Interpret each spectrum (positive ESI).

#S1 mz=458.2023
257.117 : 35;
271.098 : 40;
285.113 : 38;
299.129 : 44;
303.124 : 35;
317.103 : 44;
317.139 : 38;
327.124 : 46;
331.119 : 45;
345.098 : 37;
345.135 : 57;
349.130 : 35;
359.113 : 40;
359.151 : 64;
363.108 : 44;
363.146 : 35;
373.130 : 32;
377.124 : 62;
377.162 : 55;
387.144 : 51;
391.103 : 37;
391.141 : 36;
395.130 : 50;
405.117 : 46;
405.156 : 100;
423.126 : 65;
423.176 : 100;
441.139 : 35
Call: Likely formula C21H28O10 ([M+NH4]+, ion C21H32NO10+). Retention 4.6 min.

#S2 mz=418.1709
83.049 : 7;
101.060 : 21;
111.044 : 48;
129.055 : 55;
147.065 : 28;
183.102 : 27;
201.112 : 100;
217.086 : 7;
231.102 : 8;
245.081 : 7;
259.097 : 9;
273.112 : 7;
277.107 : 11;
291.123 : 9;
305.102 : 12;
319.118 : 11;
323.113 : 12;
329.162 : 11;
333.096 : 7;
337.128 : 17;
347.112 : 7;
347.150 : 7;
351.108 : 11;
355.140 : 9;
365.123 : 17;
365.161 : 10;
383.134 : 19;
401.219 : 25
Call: Likely formula C18H24O10 ([M+NH4]+, ion C18H28NO10+). A better scan would help confirm this. Retention 4.7 min.
Annotated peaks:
  83.049 C5H7O+
  101.060 C5H9O2+
  111.044 C6H7O2+
  129.055 C6H9O3+
  147.065 C6H11O4+
  183.102 C10H15O3+
  201.112 C10H17O4+
  217.086 C13H13O3+
  259.097 C15H15O4+ loss of C3H13NO6
  273.112 C16H17O4+ loss of C2H11NO6
  277.107 C15H17O5+ loss of C3H11NO5
  291.123 C16H19O5+ loss of C2H9NO5
  305.102 C16H17O6+ loss of C2H11NO4
  319.118 C17H19O6+ loss of CH9NO4
  323.113 C16H19O7+ loss of C2H9NO3
  333.096 C17H17O7+ loss of CH11NO3
  337.128 C17H21O7+ loss of CH7NO3
  347.112 C18H19O7+ loss of H9NO3
  351.108 C17H19O8+ loss of CH9NO2
  355.140 C17H23O8+ loss of CH5NO2
  365.123 C18H21O8+ loss of 2 H2O + NH3
  383.134 C18H23O9+ loss of H2O + NH3

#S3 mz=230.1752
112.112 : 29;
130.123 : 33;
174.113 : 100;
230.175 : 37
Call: [M+H]+ of C12H23NO3, probably Icaridin, CCC(C)OC(=O)N1CCCCC1CCO. Class: Piperidines. Retention 4.7 min.
Possible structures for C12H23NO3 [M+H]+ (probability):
  Icaridin, CCC(C)OC(=O)N1CCCCC1CCO (81%)
  not listed (19%)
Annotated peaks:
  112.112 C7H14N+ loss of C5H10O3
  130.123 C7H16NO+ (*N1CCCCC1CCO)
  174.113 C8H16NO3+ (*OC(=O)N1CCCCC1CCO)
  230.175 C12H24NO3+ (precursor)

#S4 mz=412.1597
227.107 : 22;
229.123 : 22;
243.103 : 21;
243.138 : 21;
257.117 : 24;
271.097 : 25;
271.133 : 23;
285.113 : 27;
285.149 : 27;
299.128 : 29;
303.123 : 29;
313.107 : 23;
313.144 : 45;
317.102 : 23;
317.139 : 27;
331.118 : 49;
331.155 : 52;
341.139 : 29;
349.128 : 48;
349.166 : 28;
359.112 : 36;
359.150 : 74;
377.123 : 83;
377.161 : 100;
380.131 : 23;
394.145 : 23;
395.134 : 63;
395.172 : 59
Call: Likely formula C19H22O9 ([M+NH4]+, ion C19H26NO9+). Retention 4.8 min.
Annotated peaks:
  227.107 C15H15O2+ loss of C4H11NO7
  229.123 C15H17O2+ loss of C4H9NO7
  243.138 C16H19O2+ loss of C3H7NO7
  257.117 C16H17O3+ loss of C3H9NO6
  271.097 C16H15O4+ loss of C3H11NO5
  271.133 C17H19O3+ loss of C2H7NO6
  285.113 C17H17O4+ loss of C2H9NO5
  285.149 C18H21O3+ loss of CH5NO6
  299.128 C18H19O4+ loss of CH7NO5
  303.123 C17H19O5+ loss of C2H7NO4
  313.107 C18H17O5+ loss of CH9NO4
  317.102 C17H17O6+ loss of C2H9NO3
  317.139 C18H21O5+ loss of CH5NO4
  331.118 C18H19O6+ loss of CH7NO3
  349.128 C18H21O7+ loss of CH5NO2
  359.112 C19H19O7+ loss of 2 H2O + NH3
  377.123 C19H21O8+ loss of H2O + NH3
  395.134 C19H23O9+ loss of NH3

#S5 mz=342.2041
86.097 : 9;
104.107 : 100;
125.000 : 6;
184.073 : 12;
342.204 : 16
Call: Likely formula C14H32NO6P ([M+H]+, ion C14H33NO6P+). Class: Glycerophospholipids. Retention 4.8 min.
Possible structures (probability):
  CCCCCCOCC(O)COP(=O)([O-])OCC[N+](C)(C)C as [M+H]+ (in silico) (14%)
  CCCOCC(COP(=O)(O)OCC[N+](C)(C)C)OCCC as [M+H]+ (5%)
  CCCCCCOC(CO)COP(=O)([O-])OCC[N+](C)(C)C as [M+H]+ (in silico) (3%)
  not listed (78%)
Annotated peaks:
  86.097 C5H12N+
  104.107 C5H14NO+
  125.000 C2H6O4P+
  184.073 C5H15NO4P+ loss of C9H18O2
  342.204 C14H33NO6P+ (precursor)

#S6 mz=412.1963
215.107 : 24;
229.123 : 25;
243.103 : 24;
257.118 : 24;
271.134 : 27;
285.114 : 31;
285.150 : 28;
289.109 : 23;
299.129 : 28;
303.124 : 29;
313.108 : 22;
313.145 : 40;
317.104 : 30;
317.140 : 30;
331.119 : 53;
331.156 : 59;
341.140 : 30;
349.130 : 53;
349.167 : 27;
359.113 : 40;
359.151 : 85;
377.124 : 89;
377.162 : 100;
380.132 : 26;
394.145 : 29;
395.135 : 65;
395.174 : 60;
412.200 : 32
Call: Likely formula C20H26O8 ([M+NH4]+, ion C20H30NO8+). Retention 4.8 min.

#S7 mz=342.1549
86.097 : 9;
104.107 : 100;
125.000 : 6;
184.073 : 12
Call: Composition C16H24NO7+; not identified further. A better scan would help confirm this. Retention 4.8 min.
Annotated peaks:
  184.073 C9H12O4+•

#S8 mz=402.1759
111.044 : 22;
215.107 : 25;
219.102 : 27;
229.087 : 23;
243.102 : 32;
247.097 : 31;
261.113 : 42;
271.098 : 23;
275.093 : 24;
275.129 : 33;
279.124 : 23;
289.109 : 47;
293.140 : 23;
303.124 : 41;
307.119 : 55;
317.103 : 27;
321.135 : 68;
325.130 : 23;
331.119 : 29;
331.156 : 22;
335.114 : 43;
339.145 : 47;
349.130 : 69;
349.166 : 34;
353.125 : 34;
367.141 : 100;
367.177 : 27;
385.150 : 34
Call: Likely formula C18H24O9 ([M+NH4]+, ion C18H28NO9+). Retention 4.9 min.

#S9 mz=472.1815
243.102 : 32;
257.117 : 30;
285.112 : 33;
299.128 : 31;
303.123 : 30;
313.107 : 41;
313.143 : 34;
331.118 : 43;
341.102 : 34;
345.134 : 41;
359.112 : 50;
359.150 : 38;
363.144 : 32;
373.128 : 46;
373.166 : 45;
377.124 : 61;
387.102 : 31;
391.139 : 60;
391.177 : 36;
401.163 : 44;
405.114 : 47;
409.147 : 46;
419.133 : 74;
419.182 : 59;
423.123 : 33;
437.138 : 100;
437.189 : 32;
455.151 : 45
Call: Likely formula C21H26O11 ([M+NH4]+, ion C21H30NO11+). Retention 4.9 min.
Annotated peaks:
  243.102 C15H15O3+
  257.117 C16H17O3+
  299.128 C18H19O4+ loss of C3H11NO7
  303.123 C17H19O5+ loss of C4H11NO6
  313.107 C18H17O5+ loss of C3H13NO6
  313.143 C19H21O4+ loss of C2H9NO7
  331.118 C18H19O6+ loss of C3H11NO5
  341.102 C19H17O6+ loss of C2H13NO5
  345.134 C19H21O6+ loss of C2H9NO5
  359.112 C19H19O7+ loss of C2H11NO4
  359.150 C20H23O6+ loss of CH7NO5
  363.144 C19H23O7+ loss of C2H7NO4
  373.128 C20H21O7+ loss of CH9NO4
  377.124 C19H21O8+ loss of C2H9NO3
  391.139 C20H23O8+ loss of CH7NO3
  419.133 C21H23O9+ loss of 2 H2O + NH3

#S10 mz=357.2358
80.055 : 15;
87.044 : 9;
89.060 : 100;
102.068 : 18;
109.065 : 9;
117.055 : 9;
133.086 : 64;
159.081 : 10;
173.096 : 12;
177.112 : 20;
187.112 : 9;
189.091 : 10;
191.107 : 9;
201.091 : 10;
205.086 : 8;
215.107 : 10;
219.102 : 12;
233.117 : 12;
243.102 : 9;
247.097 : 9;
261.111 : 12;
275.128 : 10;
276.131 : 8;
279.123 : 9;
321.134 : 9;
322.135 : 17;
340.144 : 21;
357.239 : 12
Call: Fragments with one fitting formula: 133.086 C6H13O3+, 117.055 C5H9O3+, 109.065 C7H9O+, 89.060 C4H9O2+, 87.044 C4H7O2+. Formula: undetermined. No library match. Retention 4.9 min.

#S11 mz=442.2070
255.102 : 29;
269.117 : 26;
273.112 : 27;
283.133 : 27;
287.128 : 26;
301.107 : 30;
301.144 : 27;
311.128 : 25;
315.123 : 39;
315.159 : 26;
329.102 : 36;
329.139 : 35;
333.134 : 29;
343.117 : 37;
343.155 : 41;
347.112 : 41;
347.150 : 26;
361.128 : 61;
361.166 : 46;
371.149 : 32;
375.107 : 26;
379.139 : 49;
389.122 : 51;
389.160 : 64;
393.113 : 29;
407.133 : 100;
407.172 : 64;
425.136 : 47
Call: Likely formula C21H28O9 ([M+NH4]+, ion C21H32NO9+). Retention 5.0 min.
Annotated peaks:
  283.133 C18H19O3+ loss of C3H13NO6
  301.144 C18H21O4+ loss of C3H11NO5
  311.128 C19H19O4+ loss of C2H13NO5
  315.123 C18H19O5+ loss of C3H13NO4
  315.159 C19H23O4+ loss of C2H9NO5
  329.102 C18H17O6+ loss of C3H15NO3
  329.139 C19H21O5+ loss of C2H11NO4
  333.134 C18H21O6+ loss of C3H11NO3
  343.117 C19H19O6+ loss of C2H13NO3
  343.155 C20H23O5+ loss of CH9NO4
  347.112 C18H19O7+ loss of C3H13NO2
  347.150 C19H23O6+ loss of C2H9NO3
  361.128 C19H21O7+ loss of C2H11NO2
  361.166 C20H25O6+ loss of CH7NO3
  371.149 C21H23O6+ loss of H9NO3
  379.139 C19H23O8+ loss of C2H9NO
  389.160 C21H25O7+ loss of 2 H2O + NH3

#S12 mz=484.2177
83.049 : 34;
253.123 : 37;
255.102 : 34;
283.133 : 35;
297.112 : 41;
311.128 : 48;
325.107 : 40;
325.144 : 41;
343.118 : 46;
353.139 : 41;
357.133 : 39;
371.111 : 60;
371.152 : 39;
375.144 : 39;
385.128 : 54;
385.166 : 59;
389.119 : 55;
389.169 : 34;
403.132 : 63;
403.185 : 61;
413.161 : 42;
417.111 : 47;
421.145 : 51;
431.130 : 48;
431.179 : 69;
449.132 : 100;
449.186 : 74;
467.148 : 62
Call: Composition C23H34NO10+; not identified further. Retention 5.0 min.

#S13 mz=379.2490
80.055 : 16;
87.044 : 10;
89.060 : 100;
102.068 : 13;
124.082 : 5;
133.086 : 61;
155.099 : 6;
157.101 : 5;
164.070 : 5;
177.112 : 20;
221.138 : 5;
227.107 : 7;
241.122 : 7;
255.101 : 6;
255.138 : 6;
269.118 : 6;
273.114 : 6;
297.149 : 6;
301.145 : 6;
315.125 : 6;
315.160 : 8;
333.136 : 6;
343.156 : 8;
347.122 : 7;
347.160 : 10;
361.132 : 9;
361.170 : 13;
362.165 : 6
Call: Best ion formula, uncertain: C22H35O5+. Retention 5.0 min.
Annotated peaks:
  87.044 C4H7O2+
  157.101 C12H13+

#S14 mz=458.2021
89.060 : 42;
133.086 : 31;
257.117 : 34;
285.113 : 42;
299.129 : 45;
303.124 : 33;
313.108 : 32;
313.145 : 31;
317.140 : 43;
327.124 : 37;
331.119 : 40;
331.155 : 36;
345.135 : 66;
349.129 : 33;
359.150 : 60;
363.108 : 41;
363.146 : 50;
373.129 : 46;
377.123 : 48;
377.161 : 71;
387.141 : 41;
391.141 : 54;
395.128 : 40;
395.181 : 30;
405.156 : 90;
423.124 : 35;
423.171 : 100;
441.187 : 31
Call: Likely formula C21H28O10 ([M+NH4]+, ion C21H32NO10+). Retention 5.0 min.

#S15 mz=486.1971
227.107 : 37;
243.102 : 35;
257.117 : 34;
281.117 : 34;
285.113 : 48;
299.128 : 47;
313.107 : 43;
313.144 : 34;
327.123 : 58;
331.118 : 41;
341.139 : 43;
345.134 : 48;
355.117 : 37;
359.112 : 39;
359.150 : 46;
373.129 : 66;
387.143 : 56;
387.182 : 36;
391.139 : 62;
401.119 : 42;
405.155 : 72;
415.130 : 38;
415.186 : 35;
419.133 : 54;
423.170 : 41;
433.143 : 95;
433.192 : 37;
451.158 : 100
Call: Likely formula C22H28O11 ([M+NH4]+, ion C22H32NO11+). Retention 5.1 min.
Annotated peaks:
  227.107 C15H15O2+
  243.102 C15H15O3+
  257.117 C16H17O3+
  313.144 C19H21O4+ loss of C3H11NO7
  327.123 C19H19O5+ loss of C3H13NO6
  341.139 C20H21O5+ loss of C2H11NO6
  345.134 C19H21O6+ loss of C3H11NO5
  355.117 C20H19O6+ loss of C2H13NO5
  359.112 C19H19O7+ loss of C3H13NO4
  359.150 C20H23O6+ loss of C2H9NO5
  373.129 C20H21O7+ loss of C2H11NO4
  387.143 C21H23O7+ loss of CH9NO4
  391.139 C20H23O8+ loss of C2H9NO3
  405.155 C21H25O8+ loss of CH7NO3
  419.133 C21H23O9+ loss of CH9NO2

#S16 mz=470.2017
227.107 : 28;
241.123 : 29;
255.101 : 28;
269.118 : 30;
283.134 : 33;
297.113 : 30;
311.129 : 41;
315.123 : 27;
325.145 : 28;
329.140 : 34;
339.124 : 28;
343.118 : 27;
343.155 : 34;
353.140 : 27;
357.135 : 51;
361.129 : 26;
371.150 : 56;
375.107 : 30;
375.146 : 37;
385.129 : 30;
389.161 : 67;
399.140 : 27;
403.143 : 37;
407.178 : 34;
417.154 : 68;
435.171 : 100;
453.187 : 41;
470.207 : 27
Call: Composition C22H32NO10+; not identified further. Retention 5.1 min.

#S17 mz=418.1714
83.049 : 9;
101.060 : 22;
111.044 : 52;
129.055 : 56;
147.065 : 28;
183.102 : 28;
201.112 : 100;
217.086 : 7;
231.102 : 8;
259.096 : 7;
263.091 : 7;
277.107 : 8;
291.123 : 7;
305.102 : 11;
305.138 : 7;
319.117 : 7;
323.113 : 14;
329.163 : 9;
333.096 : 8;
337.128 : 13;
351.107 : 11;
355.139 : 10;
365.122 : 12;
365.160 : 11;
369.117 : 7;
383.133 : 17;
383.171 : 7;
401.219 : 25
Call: Likely formula C18H24O10 ([M+NH4]+, ion C18H28NO10+). A better scan would help confirm this. Retention 5.1 min.
Annotated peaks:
  83.049 C5H7O+
  101.060 C5H9O2+
  111.044 C6H7O2+
  129.055 C6H9O3+
  147.065 C6H11O4+
  183.102 C10H15O3+
  201.112 C10H17O4+
  217.086 C13H13O3+
  259.096 C15H15O4+ loss of C3H13NO6
  277.107 C15H17O5+ loss of C3H11NO5
  291.123 C16H19O5+ loss of C2H9NO5
  305.102 C16H17O6+ loss of C2H11NO4
  305.138 C17H21O5+ loss of CH7NO5
  319.117 C17H19O6+ loss of CH9NO4
  323.113 C16H19O7+ loss of C2H9NO3
  333.096 C17H17O7+ loss of CH11NO3
  337.128 C17H21O7+ loss of CH7NO3
  351.107 C17H19O8+ loss of CH9NO2
  355.139 C17H23O8+ loss of CH5NO2
  365.122 C18H21O8+ loss of 2 H2O + NH3
  383.133 C18H23O9+ loss of H2O + NH3

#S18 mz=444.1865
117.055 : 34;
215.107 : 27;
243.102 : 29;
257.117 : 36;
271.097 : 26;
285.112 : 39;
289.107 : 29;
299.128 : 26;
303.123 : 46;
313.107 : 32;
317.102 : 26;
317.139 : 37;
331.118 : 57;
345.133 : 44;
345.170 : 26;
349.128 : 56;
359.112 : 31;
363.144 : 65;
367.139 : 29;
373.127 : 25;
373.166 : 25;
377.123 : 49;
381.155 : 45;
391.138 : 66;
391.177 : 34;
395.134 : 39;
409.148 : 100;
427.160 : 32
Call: Likely formula C20H26O10 ([M+NH4]+, ion C20H30NO10+). Retention 5.2 min.
Annotated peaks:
  117.055 C5H9O3+
  215.107 C14H15O2+
  243.102 C15H15O3+
  285.112 C17H17O4+ loss of C3H13NO6
  299.128 C18H19O4+ loss of C2H11NO6
  303.123 C17H19O5+ loss of C3H11NO5
  313.107 C18H17O5+ loss of C2H13NO5
  317.102 C17H17O6+ loss of C3H13NO4
  317.139 C18H21O5+ loss of C2H9NO5
  331.118 C18H19O6+ loss of C2H11NO4
  345.133 C19H21O6+ loss of CH9NO4
  349.128 C18H21O7+ loss of C2H9NO3
  359.112 C19H19O7+ loss of CH11NO3
  363.144 C19H23O7+ loss of CH7NO3
  367.139 C18H23O8+ loss of C2H7NO2
  373.127 C20H21O7+ loss of H9NO3
  377.123 C19H21O8+ loss of CH9NO2
  381.155 C19H25O8+ loss of CH5NO2
  391.138 C20H23O8+ loss of 2 H2O + NH3
  395.134 C19H23O9+ loss of CH7NO
  427.160 C20H27O10+ loss of NH3

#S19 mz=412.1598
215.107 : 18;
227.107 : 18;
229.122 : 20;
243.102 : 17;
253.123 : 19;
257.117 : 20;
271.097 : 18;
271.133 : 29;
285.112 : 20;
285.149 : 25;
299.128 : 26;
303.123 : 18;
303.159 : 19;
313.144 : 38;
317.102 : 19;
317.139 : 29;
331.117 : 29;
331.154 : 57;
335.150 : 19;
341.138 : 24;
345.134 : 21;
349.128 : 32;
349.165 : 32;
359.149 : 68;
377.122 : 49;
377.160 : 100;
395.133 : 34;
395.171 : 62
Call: Likely formula C19H22O9 ([M+NH4]+, ion C19H26NO9+). Retention 5.3 min.
Annotated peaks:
  215.107 C14H15O2+ loss of C5H11NO7
  227.107 C15H15O2+ loss of C4H11NO7
  229.122 C15H17O2+ loss of C4H9NO7
  243.102 C15H15O3+ loss of C4H11NO6
  253.123 C17H17O2+ loss of C2H9NO7
  257.117 C16H17O3+ loss of C3H9NO6
  271.097 C16H15O4+ loss of C3H11NO5
  271.133 C17H19O3+ loss of C2H7NO6
  285.112 C17H17O4+ loss of C2H9NO5
  285.149 C18H21O3+ loss of CH5NO6
  299.128 C18H19O4+ loss of CH7NO5
  303.123 C17H19O5+ loss of C2H7NO4
  303.159 C18H23O4+ loss of CH3NO5
  317.102 C17H17O6+ loss of C2H9NO3
  317.139 C18H21O5+ loss of CH5NO4
  331.117 C18H19O6+ loss of CH7NO3
  335.150 C18H23O6+ loss of CH3NO3
  349.128 C18H21O7+ loss of CH5NO2

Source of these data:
Source given for the study: environmental samples
MS platform: Q Exactive
Study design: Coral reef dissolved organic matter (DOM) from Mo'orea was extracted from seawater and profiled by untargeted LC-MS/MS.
Setting: coral reef, Mo'orea
Material: seawater DOM (PPL extract)
Method: Q Exactive LC-MS/MS, PPL extract
Study: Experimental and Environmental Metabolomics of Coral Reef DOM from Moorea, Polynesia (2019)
